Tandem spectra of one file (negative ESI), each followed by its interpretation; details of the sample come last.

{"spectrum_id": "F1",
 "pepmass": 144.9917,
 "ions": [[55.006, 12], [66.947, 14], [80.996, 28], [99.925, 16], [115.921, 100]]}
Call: Tentative composition C3HF4O2-. A better scan would help confirm this. Much of the strong signal is not assigned to this ion. The spectrum may be mixed. Retention time: 3.9 min. Energy setting: 57.

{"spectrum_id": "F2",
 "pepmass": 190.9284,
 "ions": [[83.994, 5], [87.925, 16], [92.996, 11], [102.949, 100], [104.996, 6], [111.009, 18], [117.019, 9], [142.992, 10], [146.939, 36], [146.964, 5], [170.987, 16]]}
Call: Reads as inorganic or metal-containing ion. Retention time: 3.9 min. Energy setting: 57.

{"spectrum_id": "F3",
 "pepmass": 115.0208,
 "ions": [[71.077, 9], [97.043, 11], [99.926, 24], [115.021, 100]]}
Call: Reads as inorganic or metal-containing ion. A better scan would help confirm this. Retention time: 3.9 min. Energy setting: 57.

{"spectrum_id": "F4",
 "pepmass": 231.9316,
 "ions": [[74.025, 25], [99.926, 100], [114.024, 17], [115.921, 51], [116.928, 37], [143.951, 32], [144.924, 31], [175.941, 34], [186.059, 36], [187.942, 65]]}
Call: Reads as inorganic or metal-containing ion. Retention time: 3.9 min. Energy setting: 57.

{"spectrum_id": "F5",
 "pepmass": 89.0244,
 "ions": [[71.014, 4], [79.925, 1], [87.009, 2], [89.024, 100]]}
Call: Ion C3H5O3-, likely [M-H]- of C3H6O3; structure open. A better scan would help confirm this. Retention time: 3.9 min. Energy setting: 57.
Possible structures for C3H6O3 [M-H]- (probability): Dihydroxyacetone, O=C(CO)CO 0.29; prop-2-ene-1,1,2-triol, C=C(O)C(O)O 0.08; 1,1-dihydroxypropan-2-one, CC(=O)C(O)O 0.08; Lactic acid, CC(O)C(=O)O 0.07; Methoxyacetic acid, COCC(=O)O 0.03; none of these 0.45
Peaks: 71.014 = C3H3O2- (H2O lost); 89.024 = C3H5O3- precursor

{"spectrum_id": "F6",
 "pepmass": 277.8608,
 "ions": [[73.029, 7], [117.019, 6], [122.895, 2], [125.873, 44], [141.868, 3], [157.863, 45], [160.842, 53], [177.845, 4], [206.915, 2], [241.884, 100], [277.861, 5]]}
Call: Reads as inorganic or metal-containing ion. Retention time: 3.9 min. Energy setting: 57.

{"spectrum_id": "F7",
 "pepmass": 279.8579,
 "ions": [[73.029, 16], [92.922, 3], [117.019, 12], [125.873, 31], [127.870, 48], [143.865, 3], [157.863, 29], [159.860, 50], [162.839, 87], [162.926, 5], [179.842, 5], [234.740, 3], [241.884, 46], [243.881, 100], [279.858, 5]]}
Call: Reads as inorganic or metal-containing ion. Retention time: 3.9 min. Energy setting: 57.

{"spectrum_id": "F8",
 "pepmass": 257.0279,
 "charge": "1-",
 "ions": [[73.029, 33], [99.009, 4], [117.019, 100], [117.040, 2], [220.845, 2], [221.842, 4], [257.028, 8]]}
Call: Reads as inorganic or metal-containing ion. A better scan would help confirm this. Retention time: 3.9 min. Energy setting: 57.

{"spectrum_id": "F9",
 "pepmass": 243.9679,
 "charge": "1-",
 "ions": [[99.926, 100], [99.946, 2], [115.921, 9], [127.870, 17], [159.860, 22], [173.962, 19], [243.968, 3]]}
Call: Reads as inorganic or metal-containing ion. Retention time: 3.9 min. Energy setting: 57.

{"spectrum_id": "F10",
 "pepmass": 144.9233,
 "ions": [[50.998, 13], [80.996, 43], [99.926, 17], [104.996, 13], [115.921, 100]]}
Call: Probably not a sample metabolite as such: iron adduct ion, FeC2HO4-. A better scan would help confirm this. Retention time: 3.9 min. Energy setting: 57.

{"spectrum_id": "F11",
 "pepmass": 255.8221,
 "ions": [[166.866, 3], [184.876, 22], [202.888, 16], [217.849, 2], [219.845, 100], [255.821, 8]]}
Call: Reads as inorganic or metal-containing ion. Retention time: 3.9 min. Energy setting: 57.

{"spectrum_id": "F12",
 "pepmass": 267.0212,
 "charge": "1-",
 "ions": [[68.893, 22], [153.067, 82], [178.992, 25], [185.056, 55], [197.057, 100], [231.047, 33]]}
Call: [M+Cl]- of C8H12N2O4S; a weak lead is 2-[(3-acetyl-1,3-thiazolidine-4-carbonyl)amino]acetic acid, CC(=O)N1CSCC1C(=O)NCC(=O)O or something close to it. Likely class: Carboxylic acids and derivatives. Another ion of the same compound would help confirm this. Retention time: 4.0 min. Energy setting: 57.
Peaks: 153.067 = C7H9N2O2-; 185.056 = C7H9N2O4- (CH3ClS lost); 197.057 = C8H9N2O4- (H3ClS lost)

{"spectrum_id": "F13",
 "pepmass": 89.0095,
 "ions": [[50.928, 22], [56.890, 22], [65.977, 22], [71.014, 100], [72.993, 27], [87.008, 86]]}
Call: No formula scored well. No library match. The spectrum may be mixed. Retention time: 4.0 min. Energy setting: 57.

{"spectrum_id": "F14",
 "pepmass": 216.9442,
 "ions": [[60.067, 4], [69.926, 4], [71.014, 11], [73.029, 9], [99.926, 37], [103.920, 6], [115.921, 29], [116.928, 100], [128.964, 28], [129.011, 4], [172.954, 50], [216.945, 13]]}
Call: Reads as inorganic or metal-containing ion. Retention time: 4.0 min. Energy setting: 57.

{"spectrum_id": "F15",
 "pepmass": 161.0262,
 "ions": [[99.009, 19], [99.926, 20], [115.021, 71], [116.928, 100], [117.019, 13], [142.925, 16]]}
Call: Losses from the precursor: CH2O2 to 115.021. No formula scored well. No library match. The spectrum may be mixed. Retention time: 4.0 min. Energy setting: 57.

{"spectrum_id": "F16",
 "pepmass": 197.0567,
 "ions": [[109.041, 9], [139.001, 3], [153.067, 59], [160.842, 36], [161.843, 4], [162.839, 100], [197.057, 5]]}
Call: Tentative composition C8H9N2O4-. Much of the strong signal is not assigned to this ion. Retention time: 4.0 min. Energy setting: 57.

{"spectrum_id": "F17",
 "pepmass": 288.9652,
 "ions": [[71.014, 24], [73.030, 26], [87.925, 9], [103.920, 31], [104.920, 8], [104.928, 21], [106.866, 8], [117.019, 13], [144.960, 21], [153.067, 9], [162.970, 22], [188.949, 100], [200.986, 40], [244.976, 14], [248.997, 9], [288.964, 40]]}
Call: Reads as inorganic or metal-containing ion. Retention time: 4.0 min. Energy setting: 57.

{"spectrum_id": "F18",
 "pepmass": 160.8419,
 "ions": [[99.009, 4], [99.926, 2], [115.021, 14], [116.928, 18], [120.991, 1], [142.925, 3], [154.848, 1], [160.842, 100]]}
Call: Reads as inorganic or metal-containing ion. Retention time: 4.0 min. Energy setting: 57.

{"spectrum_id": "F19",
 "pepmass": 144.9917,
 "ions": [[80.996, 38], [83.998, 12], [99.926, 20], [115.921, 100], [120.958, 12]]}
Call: Tentative composition C3HF4O2-. A better scan would help confirm this. Much of the strong signal is not assigned to this ion. The spectrum may be mixed. Retention time: 4.0 min. Energy setting: 57.

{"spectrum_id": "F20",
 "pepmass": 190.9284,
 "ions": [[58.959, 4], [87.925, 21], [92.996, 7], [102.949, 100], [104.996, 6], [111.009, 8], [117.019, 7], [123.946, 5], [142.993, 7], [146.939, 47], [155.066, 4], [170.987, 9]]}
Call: Reads as inorganic or metal-containing ion. Retention time: 4.0 min. Energy setting: 57.

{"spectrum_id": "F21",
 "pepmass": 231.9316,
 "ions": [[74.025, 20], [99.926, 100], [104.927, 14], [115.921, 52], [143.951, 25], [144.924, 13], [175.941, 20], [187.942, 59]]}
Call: Reads as inorganic or metal-containing ion. Retention time: 4.0 min. Energy setting: 57.

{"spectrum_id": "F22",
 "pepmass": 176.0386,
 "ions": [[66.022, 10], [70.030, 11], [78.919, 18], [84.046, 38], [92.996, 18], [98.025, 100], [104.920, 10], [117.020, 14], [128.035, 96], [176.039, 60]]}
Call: Likely N-formyl-l-methionine, CSCCC(NC=O)C(=O)O (C6H11NO3S, [M-H]-). Likely class: Carboxylic acids and derivatives. Retention time: 4.0 min. Energy setting: 57.
Possible structures for C6H11NO3S [M-H]- (probability): N-formyl-l-methionine, CSCCC(NC=O)C(=O)O 0.72; none of these 0.28
Peaks: 70.030 = C3H4NO-; 84.046 = C4H6NO- (C2H4O2S lost); 98.025 = C4H4NO2- (C2H6OS lost); 128.035 = C5H6NO3- (CH4S lost); 176.039 = C6H10NO3S- precursor

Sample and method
Organism: Homo sapiens
Instrument: Thermo Q Exactive HF hybrid Orbitrap
Time: 4 days
Treatment: mock infection (DMEM only)
Material: A549 cells
Strain: A549
Sample metadata: genotype: Human
Project: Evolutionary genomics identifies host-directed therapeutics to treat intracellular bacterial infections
